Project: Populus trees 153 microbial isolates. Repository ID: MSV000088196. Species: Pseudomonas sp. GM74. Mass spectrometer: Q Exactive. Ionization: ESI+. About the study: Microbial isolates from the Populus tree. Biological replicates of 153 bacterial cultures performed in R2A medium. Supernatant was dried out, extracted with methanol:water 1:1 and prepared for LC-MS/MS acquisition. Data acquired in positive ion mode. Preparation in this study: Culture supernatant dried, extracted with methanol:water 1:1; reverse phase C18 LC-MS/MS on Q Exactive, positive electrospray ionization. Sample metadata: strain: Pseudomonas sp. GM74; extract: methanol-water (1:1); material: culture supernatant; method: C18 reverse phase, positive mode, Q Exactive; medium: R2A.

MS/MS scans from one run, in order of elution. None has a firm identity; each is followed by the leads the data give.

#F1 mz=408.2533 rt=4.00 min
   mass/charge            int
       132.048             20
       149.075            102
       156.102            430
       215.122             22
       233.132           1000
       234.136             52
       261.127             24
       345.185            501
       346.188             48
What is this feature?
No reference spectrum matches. Formula candidates: C26H34NO3+ (score 0.83, explains 57%). Top candidate: [M+H]+ of C26H33NO3. Under C26H34NO3+: fragments: 345.185 C24H25O2+, 233.132 C18H17+, 156.102 C8H14NO2+.

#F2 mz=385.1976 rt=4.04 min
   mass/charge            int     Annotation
       132.102            274    C6H14NO2+
       154.050            119     C7H8NO3+
       164.107            502    C10H14NO+
       166.123             96    C10H16NO+
       180.102            195   C10H14NO2+
       182.118            631   C10H16NO2+
       208.097            542   C11H14NO3+
       210.113            147   C11H16NO3+
       226.108           1000   C11H16NO4+
       249.197            249   C15H25N2O+
       255.113            131  C15H15N2O2+
       277.192            117  C16H25N2O2+
       293.186            116 C16H25N2O3+ loss of C2H4O4
       367.166            120
Annotation?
Ion C18H29N2O7+, likely [M+H]+ of C18H28N2O7; structure open. Likely class: Carboxylic acids and derivatives.

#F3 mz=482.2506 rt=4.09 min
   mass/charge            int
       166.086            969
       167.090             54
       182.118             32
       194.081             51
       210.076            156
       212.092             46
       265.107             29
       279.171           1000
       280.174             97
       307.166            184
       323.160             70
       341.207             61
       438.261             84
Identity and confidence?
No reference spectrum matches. Formula candidates: C23H36N3O8+ (score 0.16, explains 92%). Neutral losses: C8H13NO5 to 279.171.

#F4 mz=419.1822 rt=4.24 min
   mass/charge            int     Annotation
       120.081            832      C8H10N+
       164.107            187    C10H14NO+
       166.086            454    C9H12NO2+
       180.102            124   C10H14NO2+
       182.118            440   C10H16NO2+
       198.091            927    C13H12NO+
       208.097            176   C11H14NO3+
       216.102            138   C13H14NO2+
       226.108           1000   C11H16NO4+
       242.082            111   C14H12NO3+
       260.092            143   C14H14NO4+
       262.106            119
       283.181            292   C18H23N2O+
       311.176            113  C19H23N2O2+
Best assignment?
Ion C21H27N2O7+, likely [M+H]+ of C21H26N2O7; structure open. Likely class: Carboxylic acids and derivatives.

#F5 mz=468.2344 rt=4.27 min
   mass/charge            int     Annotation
       116.071             87    C5H10NO2+
       208.133           1000   C12H18NO2+
       209.137             63
       210.076             36
       252.123            251   C13H18NO4+
       254.139             82   C13H20NO4+
       309.145             41  C15H21N2O5+
       321.218            685  C18H29N2O3+
       322.221             68
       325.176             33
       349.213             43  C19H29N2O4+
       365.208             52  C19H29N2O5+
       378.154             52 C19H24NO7+ loss of C3H10N2O
       424.245            115 C21H34N3O6+ loss of CO2
What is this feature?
Ion C22H34N3O8+, likely [M+H]+ of C22H33N3O8; structure open. A better scan would help confirm this.

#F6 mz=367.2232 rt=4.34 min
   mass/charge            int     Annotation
       101.060             24
       111.080             35      C7H11O+
       120.044            173      C7H6NO+
       180.139             43    C11H18NO+
       181.134             41   C10H17N2O+
       194.081            146   C10H12NO3+
       208.133            695   C12H18NO2+
       209.137             71
       258.113             83
       276.123             28
       303.922             30
       321.218             89 C18H29N2O3+ loss of CH2O2
       350.161             28
       367.224           1000 C19H31N2O5+ precursor
Which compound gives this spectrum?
Ion C19H31N2O5+, likely [M+H]+ of C19H30N2O5; structure open. Likely class: Carboxylic acids and derivatives.

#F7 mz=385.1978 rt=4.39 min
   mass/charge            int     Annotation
       132.102            284    C6H14NO2+
       158.045             59     C6H8NO4+
       164.107             79    C10H14NO+
       180.102             90   C10H14NO2+
       182.118            270   C10H16NO2+
       208.097            105   C11H14NO3+
       210.113            103   C11H16NO3+
       226.108           1000   C11H16NO4+
       226.144             77   C12H20NO3+
       227.111             83
       254.139            159   C13H20NO4+
       295.202             65 C16H27N2O3+ loss of C2H2O4
       339.192            212 C17H27N2O5+ loss of CH2O2
       367.223            267
What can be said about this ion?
Ion C18H29N2O7+, likely [M+H]+ of C18H28N2O7; structure open. Likely class: Carboxylic acids and derivatives.

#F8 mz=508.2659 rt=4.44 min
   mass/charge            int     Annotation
       116.071             55    C5H10NO2+
       208.133            870   C12H18NO2+
       209.137             66
       224.165             25
       236.128             40
       252.123            112   C13H18NO4+
       321.218           1000  C18H29N2O3+
       322.221            139
       349.213            161  C19H29N2O4+
       350.216             27
       359.160             20
       365.207             49  C19H29N2O5+
       464.275             26
Annotation?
Tentative composition C25H38N3O8+. This ion alone may not settle the call.
